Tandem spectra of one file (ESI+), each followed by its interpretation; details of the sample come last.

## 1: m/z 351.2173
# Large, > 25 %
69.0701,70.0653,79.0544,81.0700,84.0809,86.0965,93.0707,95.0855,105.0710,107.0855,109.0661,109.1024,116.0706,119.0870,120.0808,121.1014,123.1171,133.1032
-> Fragments with one fitting formula: 123.1171 C9H15+, 121.1014 C9H13+, 120.0808 C8H10N+, 116.0706 C5H10NO2+, 109.1024 C8H13+, 109.0661 C7H9O+, 107.0855 C8H11+, 95.0855 C7H11+, 93.0707 C7H9+, 86.0965 C5H12N+, 84.0809 C5H10N+, 81.0700 C6H9+, 79.0544 C6H7+, 70.0653 C4H8N+, 69.0701 C5H9+. Often a marker: 120.0808 (phenylalanine immonium), 86.0965 (leucine or isoleucine immonium), 84.0809 (lysine or pipecolate immonium); isomers are possible. Tentative formulas, best first: C21H27N4O+ (score 0.18, explains 91%). Elutes at 3.3 min.

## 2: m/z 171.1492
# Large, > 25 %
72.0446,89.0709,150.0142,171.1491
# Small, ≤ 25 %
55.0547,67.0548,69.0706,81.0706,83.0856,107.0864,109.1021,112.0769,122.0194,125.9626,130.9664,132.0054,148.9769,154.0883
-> [M+H]+ of C9H18N2O; best candidate, uncertain: 3-Cyclohexyl-1,1-dimethylurea, CN(C)C(=O)NC1CCCCC1. Elutes at 3.4 min.
Ranked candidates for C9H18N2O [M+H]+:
3-Cyclohexyl-1,1-dimethylurea, CN(C)C(=O)NC1CCCCC1: 62%
something else: 38%
Assigned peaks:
m/z 171.1491 precursor
m/z 112.0769 C6H10NO+ (loss of C3H9N)
m/z 109.1021 C8H13+ (loss of CH6N2O)
m/z 107.0864 C8H11+ (loss of CH8N2O)
m/z 89.0709 C3H9N2O+ (loss of C6H10)
m/z 83.0856 C6H11+ (loss of C3H8N2O)
m/z 81.0706 C6H9+ (loss of C3H10N2O)
m/z 72.0446 C3H6NO+ (loss of C6H13N)
m/z 69.0706 C5H9+
m/z 67.0548 C5H7+
m/z 55.0547 C4H7+

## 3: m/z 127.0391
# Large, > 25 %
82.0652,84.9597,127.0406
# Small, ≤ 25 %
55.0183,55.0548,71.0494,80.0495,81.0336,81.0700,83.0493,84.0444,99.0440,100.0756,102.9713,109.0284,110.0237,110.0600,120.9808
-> Losses from the precursor: H2O to 109.0284, CO to 99.0440, CO2 to 83.0493, CH2O2 to 81.0336. Fragments with one fitting formula: 55.0548 C4H7+, 55.0183 C3H3O+. Elutes at 3.4 min.

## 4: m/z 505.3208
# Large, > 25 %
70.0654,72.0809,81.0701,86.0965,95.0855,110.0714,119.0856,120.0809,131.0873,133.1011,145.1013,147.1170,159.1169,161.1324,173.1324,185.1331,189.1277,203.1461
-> Fragments with one fitting formula: 159.1169 C12H15+, 147.1170 C11H15+, 145.1013 C11H13+, 133.1011 C10H13+, 120.0809 C8H10N+, 119.0856 C9H11+, 95.0855 C7H11+, 86.0965 C5H12N+, 81.0701 C6H9+, 72.0809 C4H10N+, 70.0654 C4H8N+. Often a marker: 120.0809 (phenylalanine immonium), 86.0965 (leucine or isoleucine immonium), 70.0654 (proline immonium); isomers are possible. Elutes at 3.4 min.

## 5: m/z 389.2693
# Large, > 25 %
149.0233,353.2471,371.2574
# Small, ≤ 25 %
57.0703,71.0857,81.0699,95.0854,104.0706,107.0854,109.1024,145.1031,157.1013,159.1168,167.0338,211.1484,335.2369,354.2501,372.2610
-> Likely formula C24H36O4 ([M+H]+, ion C24H37O4+). Elutes at 3.4 min.
Ranked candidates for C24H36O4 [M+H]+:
3,12-Diketocholanic acid, CC(CCC(=O)O)C1CCC2C3CCC4CC(=O)CCC4(C)C3CC(=O)C12C: 6%
CC(=O)OC1CCC2(C)C(CC=C3C2CCC2(C)C3CCC2C(C)C(=O)O)C1: 6%
something else: 88%
Assigned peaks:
m/z 371.2574 C24H35O3+ (loss of H2O)
m/z 353.2471 C24H33O2+ (loss of 2 H2O)
m/z 335.2369 C24H31O+ (loss of 3 H2O)
m/z 211.1484 C16H19+
m/z 167.0338 C8H7O4+
m/z 159.1168 C12H15+
m/z 157.1013 C12H13+
m/z 149.0233 C8H5O3+
m/z 109.1024 C8H13+
m/z 107.0854 C8H11+
m/z 95.0854 C7H11+
m/z 81.0699 C6H9+
m/z 71.0857 C5H11+
m/z 57.0703 C4H9+

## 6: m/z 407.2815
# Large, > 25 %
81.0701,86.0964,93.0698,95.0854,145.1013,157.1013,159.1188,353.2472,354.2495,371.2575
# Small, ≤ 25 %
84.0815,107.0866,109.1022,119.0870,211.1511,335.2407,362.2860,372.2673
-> Fragments with one fitting formula: 157.1013 C12H13+, 145.1013 C11H13+, 109.1022 C8H13+, 107.0866 C8H11+, 86.0964 C5H12N+, 84.0815 C5H10N+, 81.0701 C6H9+. Often a marker: 86.0964 (leucine or isoleucine immonium), 84.0815 (lysine or pipecolate immonium); isomers are possible. Elutes at 3.5 min.

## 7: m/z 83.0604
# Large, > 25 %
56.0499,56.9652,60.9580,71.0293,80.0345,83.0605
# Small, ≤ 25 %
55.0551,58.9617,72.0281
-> Composition C4H7N2+; not identified further. This scan alone may not settle the call. Some main peaks are unassigned, so the spectrum may be mixed. Elutes at 3.5 min.

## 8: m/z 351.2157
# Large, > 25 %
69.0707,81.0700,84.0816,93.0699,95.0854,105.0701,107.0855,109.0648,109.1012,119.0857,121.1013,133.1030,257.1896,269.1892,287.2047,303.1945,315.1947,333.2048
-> Losses from the precursor: H2O to 333.2048, 2 H2O to 315.1947. Fragments with one fitting formula: 121.1013 C9H13+, 119.0857 C9H11+, 109.1012 C8H13+, 105.0701 C8H9+, 93.0699 C7H9+, 84.0816 C5H10N+, 81.0700 C6H9+, 69.0707 C5H9+. Often a marker: 84.0816 (lysine or pipecolate immonium); isomers are possible. Elutes at 3.5 min.

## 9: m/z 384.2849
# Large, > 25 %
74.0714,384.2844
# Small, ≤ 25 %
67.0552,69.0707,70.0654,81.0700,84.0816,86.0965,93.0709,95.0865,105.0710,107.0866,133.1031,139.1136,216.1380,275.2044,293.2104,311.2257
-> Tentative composition C23H39NNaO2+. This ion alone may not settle the call. Elutes at 3.5 min.
Assigned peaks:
m/z 384.2844 precursor
m/z 107.0866 C8H11+
m/z 105.0710 C8H9+
m/z 95.0865 C7H11+
m/z 93.0709 C7H9+
m/z 86.0965 C5H12N+
m/z 84.0816 C5H10N+
m/z 81.0700 C6H9+
m/z 70.0654 C4H8N+
m/z 69.0707 C5H9+
m/z 67.0552 C5H7+

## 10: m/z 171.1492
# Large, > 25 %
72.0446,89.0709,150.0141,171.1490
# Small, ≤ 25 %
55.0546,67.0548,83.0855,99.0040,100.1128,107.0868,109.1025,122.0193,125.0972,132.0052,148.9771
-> [M+H]+ of C9H18N2O; best candidate, uncertain: 3-Cyclohexyl-1,1-dimethylurea, CN(C)C(=O)NC1CCCCC1. Elutes at 3.5 min.
Ranked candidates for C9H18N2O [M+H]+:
3-Cyclohexyl-1,1-dimethylurea, CN(C)C(=O)NC1CCCCC1: 62%
something else: 38%
Assigned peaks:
m/z 171.1490 precursor
m/z 125.0972 C8H13O+ (loss of CH6N2)
m/z 109.1025 C8H13+ (loss of CH6N2O)
m/z 107.0868 C8H11+ (loss of CH8N2O)
m/z 100.1128 C6H14N+ (loss of C3H5NO)
m/z 89.0709 C3H9N2O+ (loss of C6H10)
m/z 83.0855 C6H11+ (loss of C3H8N2O)
m/z 72.0446 C3H6NO+ (loss of C6H13N)
m/z 67.0548 C5H7+
m/z 55.0546 C4H7+

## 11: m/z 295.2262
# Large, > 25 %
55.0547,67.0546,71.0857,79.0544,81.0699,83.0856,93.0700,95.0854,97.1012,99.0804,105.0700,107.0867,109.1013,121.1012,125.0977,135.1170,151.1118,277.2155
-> Losses from the precursor: H2O to 277.2155. Fragments with one fitting formula: 135.1170 C10H15+, 121.1012 C9H13+, 109.1013 C8H13+, 107.0867 C8H11+, 105.0700 C8H9+, 97.1012 C7H13+, 93.0700 C7H9+, 83.0856 C6H11+, 81.0699 C6H9+, 79.0544 C6H7+, 71.0857 C5H11+, 67.0546 C5H7+, 55.0547 C4H7+. Elutes at 3.6 min.

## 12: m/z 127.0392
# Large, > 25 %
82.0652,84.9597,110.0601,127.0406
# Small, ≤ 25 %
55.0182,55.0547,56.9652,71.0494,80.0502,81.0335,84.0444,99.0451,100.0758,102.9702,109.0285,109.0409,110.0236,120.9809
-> Losses from the precursor: H2O to 109.0285, CH2O2 to 81.0335. Fragments with one fitting formula: 99.0451 C5H7O2+, 55.0547 C4H7+, 55.0182 C3H3O+. Elutes at 3.6 min.

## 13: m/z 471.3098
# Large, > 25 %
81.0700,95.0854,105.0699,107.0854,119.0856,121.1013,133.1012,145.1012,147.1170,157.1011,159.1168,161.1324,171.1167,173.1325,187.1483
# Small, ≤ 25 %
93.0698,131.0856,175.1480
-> Likely formula C29H42O5 ([M+H]+, ion C29H43O5+). Elutes at 3.7 min.
Assigned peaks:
m/z 187.1483 C14H19+
m/z 175.1480 C13H19+
m/z 173.1325 C13H17+
m/z 171.1167 C13H15+
m/z 161.1324 C12H17+
m/z 159.1168 C12H15+
m/z 157.1011 C12H13+
m/z 147.1170 C11H15+
m/z 145.1012 C11H13+
m/z 133.1012 C10H13+
m/z 131.0856 C10H11+
m/z 121.1013 C9H13+
m/z 119.0856 C9H11+
m/z 107.0854 C8H11+
m/z 105.0699 C8H9+
m/z 95.0854 C7H11+
m/z 93.0698 C7H9+
m/z 81.0700 C6H9+

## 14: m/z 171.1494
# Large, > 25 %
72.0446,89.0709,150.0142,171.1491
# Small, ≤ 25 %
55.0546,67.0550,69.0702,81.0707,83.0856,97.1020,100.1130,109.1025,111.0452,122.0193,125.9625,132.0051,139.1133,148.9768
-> [M+H]+ of C9H18N2O; best candidate, uncertain: 3-Cyclohexyl-1,1-dimethylurea, CN(C)C(=O)NC1CCCCC1. Elutes at 3.7 min.
Ranked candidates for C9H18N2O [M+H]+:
3-Cyclohexyl-1,1-dimethylurea, CN(C)C(=O)NC1CCCCC1: 62%
something else: 38%
Assigned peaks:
m/z 171.1491 precursor
m/z 109.1025 C8H13+ (loss of CH6N2O)
m/z 100.1130 C6H14N+ (loss of C3H5NO)
m/z 97.1020 C7H13+ (loss of C2H6N2O)
m/z 89.0709 C3H9N2O+ (loss of C6H10)
m/z 83.0856 C6H11+ (loss of C3H8N2O)
m/z 81.0707 C6H9+ (loss of C3H10N2O)
m/z 72.0446 C3H6NO+ (loss of C6H13N)
m/z 69.0702 C5H9+
m/z 67.0550 C5H7+
m/z 55.0546 C4H7+

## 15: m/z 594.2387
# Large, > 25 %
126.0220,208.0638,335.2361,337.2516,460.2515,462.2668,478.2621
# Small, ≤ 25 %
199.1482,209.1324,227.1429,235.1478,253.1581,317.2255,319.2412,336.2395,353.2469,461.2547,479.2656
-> Tentative composition C26H44NO10S2+. Class: Steroids and steroid derivatives. Elutes at 3.8 min.
Ranked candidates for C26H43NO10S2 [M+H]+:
CC(CCC(=O)NCCS(=O)(=O)O)C1CCC2C3C(O)C=C4CC(OS(=O)(=O)O)CCC4(C)C3CC(O)C12C: 30%
something else: 70%
Assigned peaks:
m/z 353.2469 C24H33O2+
m/z 337.2516 C24H33O+
m/z 335.2361 C24H31O+
m/z 319.2412 C24H31+
m/z 317.2255 C24H29+
m/z 253.1581 C18H21O+
m/z 235.1478 C18H19+
m/z 227.1429 C16H19O+
m/z 209.1324 C16H17+
m/z 208.0638 C7H14NO4S+
m/z 199.1482 C15H19+
m/z 126.0220 C2H8NO3S+

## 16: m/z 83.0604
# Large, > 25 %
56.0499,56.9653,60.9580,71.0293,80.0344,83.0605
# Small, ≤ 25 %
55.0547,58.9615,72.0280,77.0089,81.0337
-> Composition C4H7N2+; not identified further. This scan alone may not settle the call. Some main peaks are unassigned, so the spectrum may be mixed. Elutes at 3.8 min.

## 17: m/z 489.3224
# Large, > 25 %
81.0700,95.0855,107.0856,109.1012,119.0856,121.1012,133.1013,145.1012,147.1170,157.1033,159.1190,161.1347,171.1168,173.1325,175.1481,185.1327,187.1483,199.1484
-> Likely formula C29H44O6 ([M+H]+, ion C29H45O6+). Elutes at 3.8 min.
Ranked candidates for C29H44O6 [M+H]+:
CC1(C)CCC2(C(=O)O)CCC3=C(CCC4C3(C)CCC3C4(C)CC(O)C(O)C3(C)C(=O)O)C2C1: 28%
something else: 72%
Assigned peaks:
m/z 199.1484 C15H19+
m/z 187.1483 C14H19+
m/z 185.1327 C14H17+
m/z 175.1481 C13H19+
m/z 173.1325 C13H17+
m/z 171.1168 C13H15+
m/z 147.1170 C11H15+
m/z 145.1012 C11H13+
m/z 133.1013 C10H13+
m/z 121.1012 C9H13+
m/z 119.0856 C9H11+
m/z 109.1012 C8H13+
m/z 107.0856 C8H11+
m/z 95.0855 C7H11+
m/z 81.0700 C6H9+

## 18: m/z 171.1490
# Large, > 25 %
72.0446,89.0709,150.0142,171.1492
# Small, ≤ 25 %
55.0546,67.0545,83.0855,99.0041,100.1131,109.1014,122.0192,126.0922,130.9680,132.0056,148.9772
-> [M+H]+ of C9H18N2O; best candidate, uncertain: 3-Cyclohexyl-1,1-dimethylurea, CN(C)C(=O)NC1CCCCC1. Elutes at 3.9 min.
Ranked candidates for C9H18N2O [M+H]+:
3-Cyclohexyl-1,1-dimethylurea, CN(C)C(=O)NC1CCCCC1: 62%
something else: 38%
Assigned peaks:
m/z 171.1492 precursor
m/z 126.0922 C7H12NO+ (loss of C2H7N)
m/z 109.1014 C8H13+ (loss of CH6N2O)
m/z 100.1131 C6H14N+ (loss of C3H5NO)
m/z 89.0709 C3H9N2O+ (loss of C6H10)
m/z 83.0855 C6H11+ (loss of C3H8N2O)
m/z 72.0446 C3H6NO+ (loss of C6H13N)
m/z 67.0545 C5H7+
m/z 55.0546 C4H7+

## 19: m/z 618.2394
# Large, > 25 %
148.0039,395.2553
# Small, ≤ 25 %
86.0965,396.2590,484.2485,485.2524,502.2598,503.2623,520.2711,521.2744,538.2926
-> [M+Na]+ of C26H45NO10S2; a weak lead is 3-Sulfocholyltaurine, CC(CCC(=O)NCCS(=O)(=O)O)C1CCC2C3C(O)CC4CC(OS(=O)(=O)O)CCC4(C)C3CC(O)C12C or something close to it. Elutes at 3.9 min.
Ranked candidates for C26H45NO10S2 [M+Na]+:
3-Sulfocholyltaurine, CC(CCC(=O)NCCS(=O)(=O)O)C1CCC2C3C(O)CC4CC(OS(=O)(=O)O)CCC4(C)C3CC(O)C12C: 14%
CC(CCC(=O)NCCS(=O)(=O)O)C1CCC2C3C(OS(=O)(=O)O)CC4CC(O)CCC4(C)C3CC(O)C12C: 9%
CC(CCC(=O)NCCS(=O)(=O)O)C1CCC2C3C(OS(=O)(=O)O)C(O)C4CC(O)CCC4(C)C3CCC12C: 7%
something else: 70%
Assigned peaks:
m/z 520.2711 C26H43NNaO6S+ (loss of H2O4S)
m/z 86.0965 C5H12N+

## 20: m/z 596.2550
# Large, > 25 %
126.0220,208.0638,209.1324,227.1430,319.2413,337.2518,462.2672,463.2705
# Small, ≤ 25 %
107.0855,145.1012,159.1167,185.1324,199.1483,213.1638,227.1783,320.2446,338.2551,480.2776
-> [M+H]+ of C26H45NO10S2; a weak lead is 3-Sulfocholyltaurine, CC(CCC(=O)NCCS(=O)(=O)O)C1CCC2C3C(O)CC4CC(OS(=O)(=O)O)CCC4(C)C3CC(O)C12C or something close to it. Elutes at 3.9 min.
Ranked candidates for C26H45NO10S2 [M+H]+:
3-Sulfocholyltaurine, CC(CCC(=O)NCCS(=O)(=O)O)C1CCC2C3C(O)CC4CC(OS(=O)(=O)O)CCC4(C)C3CC(O)C12C: 40%
CC(CCC(=O)NCCS(=O)(=O)O)C1CCC2C3C(OS(=O)(=O)O)CC4CC(O)CCC4(C)C3CC(O)C12C: 13%
CC(CCC(=O)NCCS(=O)(=O)O)C1CCC2C3C(OS(=O)(=O)O)C(O)C4CC(O)CCC4(C)C3CCC12C: 6%
something else: 41%
Assigned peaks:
m/z 337.2518 C24H33O+
m/z 319.2413 C24H31+
m/z 227.1783 C17H23+
m/z 227.1430 C16H19O+
m/z 213.1638 C16H21+
m/z 209.1324 C16H17+
m/z 208.0638 C7H14NO4S+
m/z 199.1483 C15H19+
m/z 185.1324 C14H17+
m/z 159.1167 C12H15+
m/z 145.1012 C11H13+
m/z 126.0220 C2H8NO3S+
m/z 107.0855 C8H11+

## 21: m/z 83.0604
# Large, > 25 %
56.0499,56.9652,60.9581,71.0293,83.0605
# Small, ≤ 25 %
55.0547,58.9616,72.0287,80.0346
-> Composition C4H7N2+; not identified further. This scan alone may not settle the call. Some main peaks are unassigned, so the spectrum may be mixed. Elutes at 4.0 min.

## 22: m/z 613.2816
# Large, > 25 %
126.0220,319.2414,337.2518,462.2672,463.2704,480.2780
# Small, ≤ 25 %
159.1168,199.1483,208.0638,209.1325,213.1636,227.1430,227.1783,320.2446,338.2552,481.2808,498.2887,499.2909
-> [M+NH4]+ of C26H45NO10S2; a weak lead is 3-Sulfocholyltaurine, CC(CCC(=O)NCCS(=O)(=O)O)C1CCC2C3C(O)CC4CC(OS(=O)(=O)O)CCC4(C)C3CC(O)C12C or something close to it. Class: Steroids and steroid derivatives. Elutes at 4.0 min.
Ranked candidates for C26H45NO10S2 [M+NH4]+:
3-Sulfocholyltaurine, CC(CCC(=O)NCCS(=O)(=O)O)C1CCC2C3C(O)CC4CC(OS(=O)(=O)O)CCC4(C)C3CC(O)C12C: 28%
CC(CCC(=O)NCCS(=O)(=O)O)C1CCC2C3C(OS(=O)(=O)O)CC4CC(O)CCC4(C)C3CC(O)C12C: 14%
CC(CCC(=O)NCCS(=O)(=O)O)C1CCC2C3C(O)CC4CC(O)CCC4(C)C3CC(OS(=O)(=O)O)C12C (in silico): 3%
something else: 55%
Assigned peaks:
m/z 498.2887 C23H48NO6S2+
m/z 227.1783 C17H23+
m/z 227.1430 C16H19O+
m/z 213.1636 C16H21+
m/z 208.0638 C7H14NO4S+
m/z 199.1483 C15H19+
m/z 159.1168 C12H15+
m/z 126.0220 C2H8NO3S+

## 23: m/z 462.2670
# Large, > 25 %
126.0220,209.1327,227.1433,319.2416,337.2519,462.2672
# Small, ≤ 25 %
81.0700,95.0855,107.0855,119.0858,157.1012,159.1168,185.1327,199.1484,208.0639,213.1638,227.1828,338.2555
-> Tentative composition C26H40NO4S+. Elutes at 4.0 min.
Assigned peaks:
m/z 462.2672 precursor
m/z 337.2519 C24H33O+
m/z 319.2416 C24H31+
m/z 227.1828 C14H27S+
m/z 227.1433 C16H19O+
m/z 213.1638 C16H21+
m/z 209.1327 C16H17+
m/z 208.0639 C7H14NO4S+
m/z 199.1484 C15H19+
m/z 185.1327 C14H17+
m/z 159.1168 C12H15+
m/z 157.1012 C12H13+
m/z 126.0220 C2H8NO3S+
m/z 119.0858 C9H11+
m/z 107.0855 C8H11+
m/z 95.0855 C7H11+
m/z 81.0700 C6H9+

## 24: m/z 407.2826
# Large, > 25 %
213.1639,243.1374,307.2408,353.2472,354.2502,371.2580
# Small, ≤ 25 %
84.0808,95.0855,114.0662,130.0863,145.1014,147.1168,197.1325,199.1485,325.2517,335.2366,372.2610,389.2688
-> Fragments with one fitting formula: 147.1168 C11H15+, 145.1014 C11H13+, 95.0855 C7H11+, 84.0808 C5H10N+. Often a marker: 84.0808 (lysine or pipecolate immonium); isomers are possible. Tentative formulas, best first: C23H40N2O2P+ (score 0.09, explains 90%). Elutes at 4.1 min.

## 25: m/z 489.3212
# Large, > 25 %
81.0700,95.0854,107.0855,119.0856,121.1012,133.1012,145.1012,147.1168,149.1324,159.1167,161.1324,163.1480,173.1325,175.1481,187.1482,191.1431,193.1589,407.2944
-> Fragments with one fitting formula: 149.1324 C11H17+, 147.1168 C11H15+, 145.1012 C11H13+, 133.1012 C10H13+, 121.1012 C9H13+, 119.0856 C9H11+, 107.0855 C8H11+, 81.0700 C6H9+. Elutes at 4.1 min.

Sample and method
Sample origin: Mus musculus
Acquired on: Q-Exactive
Preparation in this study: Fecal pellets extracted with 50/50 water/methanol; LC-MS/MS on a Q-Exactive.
Latitude and longitude as deposited: 32.84 N, 117.26 W
Medium: high-fat diet
Material: feces
Setting: In chamber
Time: collection 1
Genotype: LDLR knockout
Treatment: intermittent hypoxia (IHH)
Extract: 50/50 water/methanol
Cage: 10
Dose: 4 weeks
Data set: Mouse Fecal Metabolites
